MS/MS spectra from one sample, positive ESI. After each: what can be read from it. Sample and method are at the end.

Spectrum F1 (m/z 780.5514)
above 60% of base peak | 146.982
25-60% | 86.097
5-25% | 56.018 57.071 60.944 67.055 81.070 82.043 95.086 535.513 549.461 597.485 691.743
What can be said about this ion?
C42H80NNaO8P+; most likely C42H80NO8P as [M+Na]+. No structure assigned. Estimated probability 0.75. RT 298 s.
Fragment ions: m/z 57.071 C4H9+ | m/z 67.055 C5H7+ | m/z 81.070 C6H9+ | m/z 86.097 C5H12N+ | m/z 95.086 C7H11+ | m/z 146.982 C2H5NaO4P+ | m/z 535.513 C35H67O3+

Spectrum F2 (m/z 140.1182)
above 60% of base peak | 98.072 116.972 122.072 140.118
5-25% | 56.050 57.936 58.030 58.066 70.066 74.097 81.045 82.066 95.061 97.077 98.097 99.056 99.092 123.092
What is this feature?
Ion formula C7H14N3+; adduct and structure open. RT 664 s.

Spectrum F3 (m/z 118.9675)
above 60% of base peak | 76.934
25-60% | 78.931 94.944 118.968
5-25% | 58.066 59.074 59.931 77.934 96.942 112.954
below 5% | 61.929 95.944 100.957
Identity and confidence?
Likely inorganic or metal-containing ion. Estimated probability 0.80. RT 357 s.

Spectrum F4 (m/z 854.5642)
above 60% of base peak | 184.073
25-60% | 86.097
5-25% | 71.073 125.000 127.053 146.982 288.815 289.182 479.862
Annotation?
Tentative composition C48H82NNaO8P+. Another ion of the same compound would help confirm this. Estimated probability 0.53. RT 624 s.
Fragment ions: m/z 86.097 C5H12N+ | m/z 146.982 C2H5NaO4P+ | m/z 289.182 C18H25O3+

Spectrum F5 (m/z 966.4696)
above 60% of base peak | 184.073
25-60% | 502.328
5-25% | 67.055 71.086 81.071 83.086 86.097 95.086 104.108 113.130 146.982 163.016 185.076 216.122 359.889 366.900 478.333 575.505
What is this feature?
Fragments with one fitting formula: 104.108 C5H14NO+, 95.086 C7H11+, 86.097 C5H12N+, 83.086 C6H11+, 81.071 C6H9+, 71.086 C5H11+, 67.055 C5H7+. Formula: undetermined. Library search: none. RT 359 s.

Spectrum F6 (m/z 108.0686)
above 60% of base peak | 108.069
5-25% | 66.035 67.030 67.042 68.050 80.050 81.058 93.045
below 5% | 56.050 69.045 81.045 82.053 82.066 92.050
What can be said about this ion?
Mass differences fit HCN to 81.058. Fragments with one fitting formula: 93.045 C5H5N2+, 81.045 C4H5N2+, 80.050 C5H6N+, 68.050 C4H6N+, 67.030 C3H3N2+, 66.035 C4H4N+. Formula: undetermined. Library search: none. RT 817 s.

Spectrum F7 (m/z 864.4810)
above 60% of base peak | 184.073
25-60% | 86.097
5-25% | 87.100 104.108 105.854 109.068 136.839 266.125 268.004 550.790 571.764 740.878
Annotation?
Fragments with one fitting formula: 104.108 C5H14NO+, 86.097 C5H12N+. Formula: undetermined. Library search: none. RT 638 s.

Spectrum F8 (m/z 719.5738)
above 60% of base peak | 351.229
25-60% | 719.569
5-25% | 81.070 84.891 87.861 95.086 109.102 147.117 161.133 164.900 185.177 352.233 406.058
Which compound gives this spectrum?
Probably CE 22:6, C49H76O2, as [M+Na]+. Estimated probability 0.80. RT 273 s.
Fragment ions: m/z 81.070 C6H9+ | m/z 95.086 C7H11+ | m/z 109.102 C8H13+ | m/z 147.117 C11H15+ | m/z 161.133 C12H17+ | m/z 351.229 C22H32NaO2+ | m/z 719.569 precursor

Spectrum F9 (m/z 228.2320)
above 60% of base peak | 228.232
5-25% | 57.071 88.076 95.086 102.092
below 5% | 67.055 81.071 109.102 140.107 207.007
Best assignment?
Tentatively Tetradecanamide, CCCCCCCCCCCCCC(N)=O or a related isomer (C14H29NO, [M+H]+). Likely class: Fatty Acyls. Estimated probability 0.67. RT 638 s.
Candidates for C14H29NO [M+H]+, with the chance of each: Tetradecanamide, CCCCCCCCCCCCCC(N)=O 0.67 | something else 0.33
Fragment ions: m/z 57.071 C4H9+ | m/z 67.055 C5H7+ | m/z 81.071 C6H9+ | m/z 88.076 C4H10NO+ | m/z 95.086 C7H11+ | m/z 102.092 C5H12NO+ | m/z 109.102 C8H13+ | m/z 228.232 precursor

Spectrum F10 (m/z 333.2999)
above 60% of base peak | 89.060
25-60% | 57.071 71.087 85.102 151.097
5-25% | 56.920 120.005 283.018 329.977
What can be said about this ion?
Tentatively 2-[2-(2-tridecoxyethoxy)ethoxy]ethanol, CCCCCCCCCCCCCOCCOCCOCCO or a related isomer (C19H40O4, [M+H]+). Likely class: Organooxygen compounds. Estimated probability 0.52. RT 640 s.
Candidates for C19H40O4 [M+H]+, with the chance of each: 2-[2-(2-tridecoxyethoxy)ethoxy]ethanol, CCCCCCCCCCCCCOCCOCCOCCO 0.36 | 2-[2-[2-(11-methyldodecoxy)ethoxy]ethoxy]ethanol, CC(C)CCCCCCCCCCOCCOCCOCCO 0.04 | something else 0.60
Fragment ions: m/z 57.071 C4H9+ | m/z 71.087 C5H11+ | m/z 85.102 C6H13+ | m/z 151.097 C6H15O4+

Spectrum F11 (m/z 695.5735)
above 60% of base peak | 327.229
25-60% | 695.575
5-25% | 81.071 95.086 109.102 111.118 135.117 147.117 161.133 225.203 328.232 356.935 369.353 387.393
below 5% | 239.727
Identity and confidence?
Fragments with one fitting formula: 161.133 C12H17+, 147.117 C11H15+, 135.117 C10H15+, 111.118 C8H15+, 109.102 C8H13+, 95.086 C7H11+, 81.071 C6H9+. Formula: undetermined. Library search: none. RT 700 s.

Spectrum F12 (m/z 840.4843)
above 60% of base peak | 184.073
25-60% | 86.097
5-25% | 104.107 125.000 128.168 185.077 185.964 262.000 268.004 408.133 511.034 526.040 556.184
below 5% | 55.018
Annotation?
Fragments with one fitting formula: 104.107 C5H14NO+, 86.097 C5H12N+. Formula: undetermined. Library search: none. RT 160 s.

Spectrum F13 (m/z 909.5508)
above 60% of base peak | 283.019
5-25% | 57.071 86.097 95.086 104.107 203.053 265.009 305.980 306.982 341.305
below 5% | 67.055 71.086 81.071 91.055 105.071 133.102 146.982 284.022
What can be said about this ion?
Fragments with one fitting formula: 104.107 C5H14NO+, 95.086 C7H11+, 86.097 C5H12N+, 57.071 C4H9+. Formula: undetermined. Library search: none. RT 349 s.

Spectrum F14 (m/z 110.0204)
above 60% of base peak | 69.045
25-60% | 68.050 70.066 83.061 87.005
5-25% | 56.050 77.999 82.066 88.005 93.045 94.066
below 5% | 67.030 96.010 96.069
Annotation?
Formula: undetermined. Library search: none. RT 697 s.

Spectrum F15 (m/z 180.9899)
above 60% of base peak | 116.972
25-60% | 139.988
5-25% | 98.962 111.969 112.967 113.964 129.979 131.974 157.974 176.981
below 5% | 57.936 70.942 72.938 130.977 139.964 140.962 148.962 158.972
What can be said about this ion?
Likely inorganic or metal-containing ion. Estimated probability 0.80. RT 383 s.

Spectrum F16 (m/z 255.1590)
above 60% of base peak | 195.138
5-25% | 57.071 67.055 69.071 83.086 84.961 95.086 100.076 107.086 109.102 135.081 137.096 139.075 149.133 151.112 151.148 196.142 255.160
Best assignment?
C14H23O4+; most likely C14H22O4 as [M+H]+. No structure assigned. Estimated probability 0.87. RT 619 s.
Fragment ions: m/z 57.071 C4H9+ | m/z 67.055 C5H7+ | m/z 69.071 C5H9+ | m/z 83.086 C6H11+ | m/z 95.086 C7H11+ | m/z 107.086 C8H11+ | m/z 109.102 C8H13+ | m/z 135.081 C9H11O+ | m/z 137.096 C9H13O+ | m/z 139.075 C8H11O2+ | m/z 149.133 C11H17+ | m/z 151.112 C10H15O+ | m/z 151.148 C11H19+ | m/z 195.138 C12H19O2+ | m/z 255.160 precursor

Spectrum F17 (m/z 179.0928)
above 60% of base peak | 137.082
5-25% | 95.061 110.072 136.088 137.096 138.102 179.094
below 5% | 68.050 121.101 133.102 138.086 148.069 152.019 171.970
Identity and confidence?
C8H11N4O+; most likely C8H10N4O as [M+H]+. No structure assigned. Estimated probability 0.87. RT 648 s.
Fragment ions: m/z 95.061 C5H7N2+ | m/z 110.072 C5H8N3+ | m/z 136.088 C7H10N3+ | m/z 137.082 C6H9N4+ | m/z 137.096 C7H11N3+• | m/z 179.094 precursor

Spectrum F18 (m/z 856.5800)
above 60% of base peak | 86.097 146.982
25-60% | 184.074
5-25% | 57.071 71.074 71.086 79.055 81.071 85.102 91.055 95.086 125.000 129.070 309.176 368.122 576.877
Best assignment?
Probably PC 40:6, C48H84NO8P, as [M+Na]+. Estimated probability 0.90. RT 345 s.
Fragment ions: m/z 57.071 C4H9+ | m/z 71.086 C5H11+ | m/z 79.055 C6H7+ | m/z 81.071 C6H9+ | m/z 85.102 C6H13+ | m/z 86.097 C5H12N+ | m/z 91.055 C7H7+ | m/z 95.086 C7H11+ | m/z 129.070 C10H9+ | m/z 146.982 C2H5NaO4P+

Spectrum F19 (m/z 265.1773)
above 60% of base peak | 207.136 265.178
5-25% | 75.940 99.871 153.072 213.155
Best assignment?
Tentative composition C14H26NaO3+. Estimated probability 0.59. RT 135 s.
Fragment ions: m/z 207.136 C11H20NaO2+ | m/z 265.178 precursor

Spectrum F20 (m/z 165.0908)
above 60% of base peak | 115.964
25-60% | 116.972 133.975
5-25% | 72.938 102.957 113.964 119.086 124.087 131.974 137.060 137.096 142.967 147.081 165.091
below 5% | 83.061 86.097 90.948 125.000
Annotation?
Tentative composition C10H13O2+. Much of the strong signal is not assigned to this ion. RT 150 s.

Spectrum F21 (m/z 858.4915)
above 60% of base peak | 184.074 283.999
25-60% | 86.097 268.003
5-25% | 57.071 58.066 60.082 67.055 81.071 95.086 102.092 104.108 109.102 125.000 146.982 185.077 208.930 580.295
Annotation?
Fragments with one fitting formula: 109.102 C8H13+, 104.108 C5H14NO+, 102.092 C5H12NO+, 95.086 C7H11+, 86.097 C5H12N+, 81.071 C6H9+, 67.055 C5H7+, 60.082 C3H10N+, 58.066 C3H8N+, 57.071 C4H9+. Formula: undetermined. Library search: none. RT 154 s.

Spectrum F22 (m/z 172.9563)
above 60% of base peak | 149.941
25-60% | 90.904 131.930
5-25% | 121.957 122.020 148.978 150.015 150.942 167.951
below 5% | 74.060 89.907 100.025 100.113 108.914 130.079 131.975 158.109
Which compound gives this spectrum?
Likely inorganic or metal-containing ion. Estimated probability 0.80. RT 144 s.

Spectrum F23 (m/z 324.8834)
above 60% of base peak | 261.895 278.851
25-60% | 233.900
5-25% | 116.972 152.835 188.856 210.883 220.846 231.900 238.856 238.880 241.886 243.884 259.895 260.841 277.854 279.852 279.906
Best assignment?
Likely inorganic or metal-containing ion. Estimated probability 0.80. RT 364 s.

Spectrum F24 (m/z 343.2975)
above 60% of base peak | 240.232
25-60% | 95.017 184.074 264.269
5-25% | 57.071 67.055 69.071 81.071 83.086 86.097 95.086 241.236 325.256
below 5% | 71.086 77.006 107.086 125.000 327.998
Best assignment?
Fragments with one fitting formula: 95.086 C7H11+, 86.097 C5H12N+, 83.086 C6H11+, 81.071 C6H9+, 69.071 C5H9+, 67.055 C5H7+, 57.071 C4H9+. Formula: undetermined. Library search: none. RT 619 s.

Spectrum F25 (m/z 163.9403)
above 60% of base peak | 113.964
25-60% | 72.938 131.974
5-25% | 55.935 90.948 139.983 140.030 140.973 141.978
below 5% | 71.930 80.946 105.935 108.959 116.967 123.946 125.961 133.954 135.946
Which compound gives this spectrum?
Likely inorganic or metal-containing ion. Estimated probability 0.80. RT 403 s.

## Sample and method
Mass spectrometer: Q Exactive
Run type: blank
Method: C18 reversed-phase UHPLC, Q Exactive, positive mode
Project: Lab Serum Samples - No Phree Kit 020520
